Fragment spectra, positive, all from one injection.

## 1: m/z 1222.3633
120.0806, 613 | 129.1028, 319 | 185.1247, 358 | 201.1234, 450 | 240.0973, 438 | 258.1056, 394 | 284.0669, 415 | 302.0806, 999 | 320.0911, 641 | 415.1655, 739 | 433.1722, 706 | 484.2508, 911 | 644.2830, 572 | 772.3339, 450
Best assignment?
No confident match or formula. It comes off at 7.6 min.

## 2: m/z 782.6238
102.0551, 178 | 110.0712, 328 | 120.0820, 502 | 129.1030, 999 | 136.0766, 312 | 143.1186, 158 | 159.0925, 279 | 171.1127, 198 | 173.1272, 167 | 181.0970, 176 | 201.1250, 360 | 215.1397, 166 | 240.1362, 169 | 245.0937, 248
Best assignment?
Small ions: 143.1186 C7H15N2O+, 136.0766 C8H10NO+, 102.0551 C4H8NO2+. Often a marker: 136.0766 (tyrosine immonium); isomers are possible. It comes off at 7.0 min.

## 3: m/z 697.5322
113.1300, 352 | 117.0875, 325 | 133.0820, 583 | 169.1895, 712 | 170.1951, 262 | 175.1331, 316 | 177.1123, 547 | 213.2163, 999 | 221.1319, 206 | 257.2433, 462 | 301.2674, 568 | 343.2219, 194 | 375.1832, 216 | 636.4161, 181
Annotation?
Unknown. It comes off at 11.3 min.

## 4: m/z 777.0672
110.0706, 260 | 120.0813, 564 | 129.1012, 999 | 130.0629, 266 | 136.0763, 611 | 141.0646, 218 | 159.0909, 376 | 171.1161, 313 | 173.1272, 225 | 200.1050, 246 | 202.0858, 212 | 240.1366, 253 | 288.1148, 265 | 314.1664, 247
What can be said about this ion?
Small ions: 136.0763 C8H10NO+. Often a marker: 136.0763 (tyrosine immonium); isomers are possible. It comes off at 7.6 min.

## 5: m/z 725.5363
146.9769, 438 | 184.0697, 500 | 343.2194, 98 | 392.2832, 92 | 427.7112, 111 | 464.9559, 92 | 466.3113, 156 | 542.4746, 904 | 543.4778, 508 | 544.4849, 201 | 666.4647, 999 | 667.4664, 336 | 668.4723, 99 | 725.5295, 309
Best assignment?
Losses from the precursor: C3H9N to 666.4647. It comes off at 12.7 min.

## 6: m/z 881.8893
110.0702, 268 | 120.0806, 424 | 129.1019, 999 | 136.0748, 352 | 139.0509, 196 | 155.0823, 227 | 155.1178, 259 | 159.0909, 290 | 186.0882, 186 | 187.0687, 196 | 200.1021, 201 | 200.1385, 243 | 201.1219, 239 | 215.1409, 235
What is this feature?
Not annotated. It comes off at 7.6 min.

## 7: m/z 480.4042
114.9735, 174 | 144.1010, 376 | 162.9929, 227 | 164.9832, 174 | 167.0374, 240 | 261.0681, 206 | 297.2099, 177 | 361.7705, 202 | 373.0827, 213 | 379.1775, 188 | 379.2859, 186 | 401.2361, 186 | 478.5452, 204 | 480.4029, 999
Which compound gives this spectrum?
Best ion formula, uncertain: C29H54NO4+. Much of the strong signal is not assigned to this ion. It comes off at 10.3 min.

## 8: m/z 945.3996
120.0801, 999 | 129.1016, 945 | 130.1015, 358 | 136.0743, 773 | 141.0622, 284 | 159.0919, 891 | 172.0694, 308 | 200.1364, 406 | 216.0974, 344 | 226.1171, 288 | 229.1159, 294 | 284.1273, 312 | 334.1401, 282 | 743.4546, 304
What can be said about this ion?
Unknown. It comes off at 7.9 min.

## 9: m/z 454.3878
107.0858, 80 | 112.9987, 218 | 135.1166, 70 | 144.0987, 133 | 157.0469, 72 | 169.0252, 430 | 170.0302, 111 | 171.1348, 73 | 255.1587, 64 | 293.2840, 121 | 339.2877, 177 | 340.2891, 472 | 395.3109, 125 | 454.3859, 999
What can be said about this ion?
Small ions: 135.1166 C10H15+, 107.0858 C8H11+. It comes off at 10.1 min.

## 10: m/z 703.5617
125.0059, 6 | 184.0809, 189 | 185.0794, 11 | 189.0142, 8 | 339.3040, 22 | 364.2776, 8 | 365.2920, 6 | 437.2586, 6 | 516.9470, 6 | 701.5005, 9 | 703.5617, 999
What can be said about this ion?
Best ion formula, uncertain: C40H80O7P+. Another ion of the same compound would help confirm this. It comes off at 12.3 min.

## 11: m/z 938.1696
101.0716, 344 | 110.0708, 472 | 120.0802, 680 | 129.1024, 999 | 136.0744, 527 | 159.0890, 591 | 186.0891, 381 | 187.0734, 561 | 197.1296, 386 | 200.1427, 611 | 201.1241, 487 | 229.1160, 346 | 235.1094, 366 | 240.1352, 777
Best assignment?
Small ions: 101.0716 C4H9N2O+. It comes off at 7.5 min.

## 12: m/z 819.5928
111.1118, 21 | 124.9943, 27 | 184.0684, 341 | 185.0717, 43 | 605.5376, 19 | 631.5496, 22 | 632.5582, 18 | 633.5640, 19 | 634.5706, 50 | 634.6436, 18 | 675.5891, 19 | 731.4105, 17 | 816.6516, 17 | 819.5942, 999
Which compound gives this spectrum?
Best ion formula, uncertain: C44H85NO10P+. What was isolated is the M+1 isotope of that ion. It comes off at 12.8 min.

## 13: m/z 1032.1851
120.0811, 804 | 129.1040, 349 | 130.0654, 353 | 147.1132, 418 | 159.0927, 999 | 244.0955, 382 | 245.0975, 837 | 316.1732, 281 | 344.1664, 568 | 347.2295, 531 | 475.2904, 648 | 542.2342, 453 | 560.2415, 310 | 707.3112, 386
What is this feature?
Small ions: 130.0654 C9H8N+. Often a marker: 130.0654 (indole methylene); isomers are possible. It comes off at 7.0 min.

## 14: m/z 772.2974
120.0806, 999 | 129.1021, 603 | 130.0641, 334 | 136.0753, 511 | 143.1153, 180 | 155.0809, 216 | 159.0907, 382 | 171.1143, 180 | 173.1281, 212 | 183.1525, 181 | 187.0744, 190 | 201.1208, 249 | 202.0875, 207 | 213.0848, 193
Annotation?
Unknown. It comes off at 7.2 min.

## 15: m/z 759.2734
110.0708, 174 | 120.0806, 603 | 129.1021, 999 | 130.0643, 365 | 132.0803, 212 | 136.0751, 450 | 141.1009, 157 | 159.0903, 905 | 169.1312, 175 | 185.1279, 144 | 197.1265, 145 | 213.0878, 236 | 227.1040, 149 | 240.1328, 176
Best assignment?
Small ions: 132.0803 C9H10N+. It comes off at 7.0 min.

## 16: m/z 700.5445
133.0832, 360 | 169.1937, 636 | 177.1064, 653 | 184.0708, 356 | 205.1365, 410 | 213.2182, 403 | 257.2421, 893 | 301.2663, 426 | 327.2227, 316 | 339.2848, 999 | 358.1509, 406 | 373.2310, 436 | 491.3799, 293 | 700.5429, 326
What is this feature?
Small ions: 169.1937 C12H25+. It comes off at 10.9 min.

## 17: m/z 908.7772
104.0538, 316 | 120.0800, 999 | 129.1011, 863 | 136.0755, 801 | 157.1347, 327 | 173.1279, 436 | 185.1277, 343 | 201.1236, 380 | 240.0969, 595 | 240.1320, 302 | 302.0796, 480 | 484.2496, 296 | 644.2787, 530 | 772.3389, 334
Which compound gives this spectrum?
Small ions: 157.1347 C8H17N2O+. It comes off at 7.5 min.

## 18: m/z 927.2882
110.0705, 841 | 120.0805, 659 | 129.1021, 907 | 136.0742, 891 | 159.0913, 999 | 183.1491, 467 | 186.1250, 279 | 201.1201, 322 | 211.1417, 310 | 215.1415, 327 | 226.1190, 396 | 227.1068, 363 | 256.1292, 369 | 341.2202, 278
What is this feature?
Unassigned. It comes off at 7.2 min.

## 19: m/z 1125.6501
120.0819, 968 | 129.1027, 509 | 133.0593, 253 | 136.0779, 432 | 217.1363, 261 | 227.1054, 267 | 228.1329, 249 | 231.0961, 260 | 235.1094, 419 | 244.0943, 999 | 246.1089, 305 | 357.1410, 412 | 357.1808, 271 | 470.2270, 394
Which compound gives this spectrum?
Unassigned. It comes off at 7.0 min.

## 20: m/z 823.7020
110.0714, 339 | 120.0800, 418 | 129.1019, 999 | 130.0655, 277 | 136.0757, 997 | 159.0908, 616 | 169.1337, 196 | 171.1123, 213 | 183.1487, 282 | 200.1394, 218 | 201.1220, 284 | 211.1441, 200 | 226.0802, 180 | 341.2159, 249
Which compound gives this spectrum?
Small ions: 130.0655 C9H8N+. Often a marker: 130.0655 (indole methylene); isomers are possible. It comes off at 7.3 min.

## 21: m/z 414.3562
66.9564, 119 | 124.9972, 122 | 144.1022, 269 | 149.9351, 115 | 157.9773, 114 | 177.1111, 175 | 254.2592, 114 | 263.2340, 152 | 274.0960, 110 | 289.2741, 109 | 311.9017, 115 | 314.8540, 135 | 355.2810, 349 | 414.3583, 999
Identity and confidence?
Best ion formula, uncertain: C24H48NO4+. It comes off at 9.4 min.

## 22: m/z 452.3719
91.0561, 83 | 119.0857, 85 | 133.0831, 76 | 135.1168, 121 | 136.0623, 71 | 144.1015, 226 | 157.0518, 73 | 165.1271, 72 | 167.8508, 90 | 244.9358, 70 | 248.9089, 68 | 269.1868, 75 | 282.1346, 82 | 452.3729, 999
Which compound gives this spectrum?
Small ions: 135.1168 C10H15+, 119.0857 C9H11+. It comes off at 9.7 min.

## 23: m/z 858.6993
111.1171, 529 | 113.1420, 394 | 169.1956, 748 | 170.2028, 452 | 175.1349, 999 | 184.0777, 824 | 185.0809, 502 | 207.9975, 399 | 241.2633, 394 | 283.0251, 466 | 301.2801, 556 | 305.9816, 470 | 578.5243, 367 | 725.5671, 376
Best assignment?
Small ions: 169.1956 C12H25+, 111.1171 C8H15+. It comes off at 12.7 min.

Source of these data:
Sample origin: Homo sapiens
MS platform: maXis
This injection: material: gastrointestinal mucosal biopsy or stool; method: aqueous extract, maXis
Title: Human dataset
MassIVE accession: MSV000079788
